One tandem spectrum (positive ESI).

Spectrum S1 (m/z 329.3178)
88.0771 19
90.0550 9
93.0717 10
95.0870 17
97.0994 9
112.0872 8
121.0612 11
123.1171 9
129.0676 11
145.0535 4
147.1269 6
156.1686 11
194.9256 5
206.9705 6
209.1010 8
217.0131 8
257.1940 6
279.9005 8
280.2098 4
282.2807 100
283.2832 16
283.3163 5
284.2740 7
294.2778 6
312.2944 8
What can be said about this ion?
Ion formula probably C19H41N2O2+. Retention time: 6.2 min.
Fragment ions: 294.2778 C19H36NO+ (H2O + NH3 lost) | 282.2807 C18H36NO+ (CH5NO lost) | 123.1171 C9H15+ | 90.0550 C3H8NO2+ | 88.0771 C4H10NO+

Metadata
Organism listed for the study: Homo sapiens
Mass spectrometer: maXis
Preparation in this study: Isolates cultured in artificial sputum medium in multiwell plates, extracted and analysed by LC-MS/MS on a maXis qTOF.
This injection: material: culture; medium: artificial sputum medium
Project: CF Strains ASM Media
Keywords: Cystic Fibrosis, isolates, pathogen
